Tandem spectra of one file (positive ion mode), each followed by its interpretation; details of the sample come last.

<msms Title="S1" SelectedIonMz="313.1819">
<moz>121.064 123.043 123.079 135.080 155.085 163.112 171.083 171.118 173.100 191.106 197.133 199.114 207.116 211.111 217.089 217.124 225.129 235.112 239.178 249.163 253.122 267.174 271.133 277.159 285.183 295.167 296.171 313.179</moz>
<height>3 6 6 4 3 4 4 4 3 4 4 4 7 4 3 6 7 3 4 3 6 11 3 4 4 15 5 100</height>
<ion>"C8H9O+" "C7H7O2+" "C8H11O+" "C9H11O+" "C12H11+" "C11H15O+" "" "C13H15+" "" "C12H15O2+" "C15H17+" "" "C16H15+" "C15H15O+" "" "C14H17O2+ loss of C6H8O" "C16H17O+ loss of C4H8O2" "C17H15O+ loss of C3H10O2" "C18H23+ loss of C2H2O3" "C19H21+ loss of CH2O2 + H2O" "C17H17O2+ loss of C3H8O" "C19H23O+ loss of CH2O2" "C17H19O3+ loss of C3H6" "C20H21O+ loss of 2 H2O" "C19H25O2+ loss of CO" "C20H23O2+ loss of H2O" "" "C20H25O3+ precursor"</ion>
</msms>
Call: Tentative composition C20H25O3+. RT 11.6 min.

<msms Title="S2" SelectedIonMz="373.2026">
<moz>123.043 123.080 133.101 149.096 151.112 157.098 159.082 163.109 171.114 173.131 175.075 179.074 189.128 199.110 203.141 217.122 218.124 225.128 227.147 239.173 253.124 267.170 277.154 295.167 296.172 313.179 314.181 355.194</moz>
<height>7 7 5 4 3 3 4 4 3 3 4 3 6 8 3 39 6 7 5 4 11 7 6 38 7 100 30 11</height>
<ion>"C7H7O2+" "C8H11O+" "C10H13+" "C10H13O+" "" "" "" "" "" "" "" "" "C13H17O+" "C14H15O+" "" "C14H17O2+" "" "C16H17O+" "" "" "C17H17O2+" "" "" "C20H23O2+ loss of C2H6O3" "" "C20H25O3+ loss of C2H4O2" "" "C22H27O4+ loss of H2O"</ion>
</msms>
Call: Likely formula C22H28O5 ([M+H]+, ion C22H29O5+). RT 11.6 min.

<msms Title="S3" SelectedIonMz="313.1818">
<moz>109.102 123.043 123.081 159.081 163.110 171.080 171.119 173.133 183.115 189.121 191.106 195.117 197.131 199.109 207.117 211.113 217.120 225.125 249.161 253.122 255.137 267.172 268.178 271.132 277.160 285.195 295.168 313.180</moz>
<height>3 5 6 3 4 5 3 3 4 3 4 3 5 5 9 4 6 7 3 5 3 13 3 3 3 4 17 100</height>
<ion>"C8H13+" "C7H7O2+" "C8H11O+" "C11H11O+" "C11H15O+" "C12H11O+" "" "C13H17+" "C14H15+" "" "C12H15O2+" "C15H15+" "C15H17+" "C14H15O+" "C16H15+" "C15H15O+" "C14H17O2+ loss of C6H8O" "C16H17O+ loss of C4H8O2" "C19H21+ loss of CH2O2 + H2O" "C17H17O2+ loss of C3H8O" "C17H19O2+ loss of C3H6O" "C19H23O+ loss of CH2O2" "" "C17H19O3+ loss of C3H6" "C20H21O+ loss of 2 H2O" "" "C20H23O2+ loss of H2O" "C20H25O3+ precursor"</ion>
</msms>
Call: Tentative composition C20H25O3+. RT 11.6 min.

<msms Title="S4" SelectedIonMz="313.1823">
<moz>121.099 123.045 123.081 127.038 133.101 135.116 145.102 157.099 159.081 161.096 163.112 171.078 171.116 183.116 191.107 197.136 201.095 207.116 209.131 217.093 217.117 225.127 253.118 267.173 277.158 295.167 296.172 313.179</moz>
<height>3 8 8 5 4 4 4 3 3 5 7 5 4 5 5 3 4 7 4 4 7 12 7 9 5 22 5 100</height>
<ion>"" "C7H7O2+" "C8H11O+" "C6H7O3+" "C10H13+" "C10H15+" "C11H13+" "C12H13+" "C11H11O+" "C11H13O+" "C11H15O+" "C12H11O+" "C13H15+" "C14H15+" "C12H15O2+" "" "" "C16H15+" "C16H17+" "" "" "C16H17O+ loss of C4H8O2" "" "C19H23O+ loss of CH2O2" "C20H21O+ loss of 2 H2O" "C20H23O2+ loss of H2O" "" "C20H25O3+ precursor"</ion>
</msms>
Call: Tentative composition C20H25O3+. RT 11.6 min.

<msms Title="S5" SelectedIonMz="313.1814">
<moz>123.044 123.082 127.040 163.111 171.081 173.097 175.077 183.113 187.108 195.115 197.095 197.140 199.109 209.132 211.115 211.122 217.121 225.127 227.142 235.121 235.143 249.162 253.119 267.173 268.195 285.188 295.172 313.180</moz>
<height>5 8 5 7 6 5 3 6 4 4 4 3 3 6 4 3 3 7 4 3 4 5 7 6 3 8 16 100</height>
<ion>"C7H7O2+" "C8H11O+" "C6H7O3+" "C11H15O+" "C12H11O+" "C12H13O+" "C11H11O2+" "" "" "C15H15+" "C14H13O+" "" "C14H15O+" "C16H17+" "" "" "C14H17O2+ loss of C6H8O" "C16H17O+ loss of C4H8O2" "C16H19O+ loss of C4H6O2" "" "" "C19H21+ loss of CH2O2 + H2O" "C17H17O2+ loss of C3H8O" "C19H23O+ loss of CH2O2" "" "" "C20H23O2+ loss of H2O" "C20H25O3+ precursor"</ion>
</msms>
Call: Tentative composition C20H25O3+. RT 11.6 min.

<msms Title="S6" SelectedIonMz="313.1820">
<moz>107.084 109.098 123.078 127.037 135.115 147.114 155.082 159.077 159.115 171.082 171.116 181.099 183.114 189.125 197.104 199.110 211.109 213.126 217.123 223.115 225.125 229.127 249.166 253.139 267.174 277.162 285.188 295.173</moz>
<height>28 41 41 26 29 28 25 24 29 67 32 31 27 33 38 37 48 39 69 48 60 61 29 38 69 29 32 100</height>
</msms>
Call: The ion is C20H25O3+. This scan alone may not settle the call. RT 11.6 min.

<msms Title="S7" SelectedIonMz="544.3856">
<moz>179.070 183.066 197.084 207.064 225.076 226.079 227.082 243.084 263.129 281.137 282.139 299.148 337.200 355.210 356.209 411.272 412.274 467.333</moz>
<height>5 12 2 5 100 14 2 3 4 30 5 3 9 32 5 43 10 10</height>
<ion>"C10H11O3+" "C9H11O4+" "" "C11H11O4+" "C11H13O5+" "" "" "" "" "C15H21O5+" "" "" "" "C19H31O6+" "C18H30NO6+" "C23H39O6+" "" "C27H47O6+ loss of C2H7NO2"</ion>
</msms>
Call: Tentative composition C29H54NO8+. RT 11.7 min.

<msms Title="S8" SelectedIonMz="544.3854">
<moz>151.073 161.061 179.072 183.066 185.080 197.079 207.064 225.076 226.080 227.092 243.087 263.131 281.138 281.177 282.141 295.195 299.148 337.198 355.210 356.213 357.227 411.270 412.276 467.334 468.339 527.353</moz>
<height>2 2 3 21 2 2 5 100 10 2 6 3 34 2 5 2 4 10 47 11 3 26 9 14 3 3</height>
<ion>"" "" "" "C9H11O4+" "" "" "C11H11O4+" "C11H13O5+" "" "" "C11H15O6+" "" "C15H21O5+" "" "" "" "" "" "C19H31O6+" "" "" "C23H39O6+" "" "C27H47O6+ loss of C2H7NO2" "" ""</ion>
</msms>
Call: Tentative composition C29H54NO8+. RT 11.7 min.

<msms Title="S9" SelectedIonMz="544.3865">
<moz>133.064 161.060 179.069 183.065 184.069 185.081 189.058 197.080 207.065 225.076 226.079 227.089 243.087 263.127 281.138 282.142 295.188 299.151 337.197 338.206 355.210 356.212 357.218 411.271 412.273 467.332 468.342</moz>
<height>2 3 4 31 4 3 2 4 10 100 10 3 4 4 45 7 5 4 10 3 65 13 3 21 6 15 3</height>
<ion>"" "" "C10H11O3+" "C9H11O4+" "" "" "" "" "C11H11O4+" "C11H13O5+" "" "" "" "C15H19O4+" "C15H21O5+" "" "C17H27O4+" "" "" "" "C19H31O6+" "" "" "C23H39O6+" "" "C27H47O6+ loss of C2H7NO2" ""</ion>
</msms>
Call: Tentative composition C29H54NO8+. RT 11.7 min.

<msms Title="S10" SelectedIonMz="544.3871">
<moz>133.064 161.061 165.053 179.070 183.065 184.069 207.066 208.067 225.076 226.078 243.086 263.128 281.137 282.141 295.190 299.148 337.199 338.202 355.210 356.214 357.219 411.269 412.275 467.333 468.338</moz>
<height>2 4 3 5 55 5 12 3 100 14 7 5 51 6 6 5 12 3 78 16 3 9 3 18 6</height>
<ion>"" "" "" "C10H11O3+" "C9H11O4+" "" "C11H11O4+" "" "C11H13O5+" "" "C11H15O6+" "C15H19O4+" "C15H21O5+" "" "C17H27O4+" "C15H23O6+" "" "" "C19H31O6+" "" "" "C23H39O6+" "" "C27H47O6+ loss of C2H7NO2" ""</ion>
</msms>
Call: Tentative composition C29H54NO8+. RT 11.7 min.

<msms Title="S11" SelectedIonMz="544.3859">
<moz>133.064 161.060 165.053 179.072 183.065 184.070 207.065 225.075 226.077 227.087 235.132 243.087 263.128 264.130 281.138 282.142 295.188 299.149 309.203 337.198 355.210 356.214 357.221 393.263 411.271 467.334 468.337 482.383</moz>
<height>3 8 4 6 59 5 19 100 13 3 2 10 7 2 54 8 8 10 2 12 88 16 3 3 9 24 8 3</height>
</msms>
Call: Formula: undetermined. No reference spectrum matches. RT 11.7 min.

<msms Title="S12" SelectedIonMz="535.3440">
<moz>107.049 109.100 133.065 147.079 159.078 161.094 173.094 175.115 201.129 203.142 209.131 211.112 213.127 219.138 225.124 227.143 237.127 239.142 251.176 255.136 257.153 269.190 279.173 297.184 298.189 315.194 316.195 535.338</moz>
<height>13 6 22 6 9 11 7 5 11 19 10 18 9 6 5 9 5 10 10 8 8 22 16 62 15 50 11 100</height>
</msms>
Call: Candidate ion formulas, none certain: C34H47O5+ (score 0.31, explains 92%). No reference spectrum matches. RT 11.9 min.

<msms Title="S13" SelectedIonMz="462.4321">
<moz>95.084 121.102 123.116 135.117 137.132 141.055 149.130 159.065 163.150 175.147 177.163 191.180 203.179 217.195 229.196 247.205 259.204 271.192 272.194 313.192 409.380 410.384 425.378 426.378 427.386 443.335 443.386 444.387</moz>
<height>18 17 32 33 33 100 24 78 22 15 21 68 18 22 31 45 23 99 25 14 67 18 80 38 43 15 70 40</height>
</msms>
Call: Tentative composition C30H56NO2+. This scan alone may not settle the call. Some main peaks are unassigned, so the spectrum may be mixed. RT 11.9 min.

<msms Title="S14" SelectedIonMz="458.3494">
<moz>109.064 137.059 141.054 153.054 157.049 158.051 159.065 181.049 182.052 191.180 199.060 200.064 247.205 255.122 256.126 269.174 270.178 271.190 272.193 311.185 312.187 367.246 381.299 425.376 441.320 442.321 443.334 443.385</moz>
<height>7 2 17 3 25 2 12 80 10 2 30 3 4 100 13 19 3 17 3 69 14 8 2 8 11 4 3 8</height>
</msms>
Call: Losses from the precursor: NH3 to 441.320. Formula: undetermined. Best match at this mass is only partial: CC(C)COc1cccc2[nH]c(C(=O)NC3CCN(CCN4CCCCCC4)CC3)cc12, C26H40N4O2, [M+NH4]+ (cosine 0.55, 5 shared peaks). RT 11.9 min.

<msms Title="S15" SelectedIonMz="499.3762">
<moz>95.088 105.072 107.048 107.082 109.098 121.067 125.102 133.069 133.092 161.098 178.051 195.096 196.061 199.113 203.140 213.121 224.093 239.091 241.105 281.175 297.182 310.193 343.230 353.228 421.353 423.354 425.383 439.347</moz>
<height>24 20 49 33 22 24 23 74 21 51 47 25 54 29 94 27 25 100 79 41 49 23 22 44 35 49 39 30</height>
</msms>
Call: Tentative composition C32H51O4+. This scan alone may not settle the call. Some main peaks are unassigned, so the spectrum may be mixed. RT 11.9 min.

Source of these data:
Organism: Euphorbia weberbaueri
Acquired on: Maxis II q-TOF
Preparation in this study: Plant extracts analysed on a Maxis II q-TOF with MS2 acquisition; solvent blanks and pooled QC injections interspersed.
Study: Various plant parts
Keywords: Euphorbia, LC-MS
MassIVE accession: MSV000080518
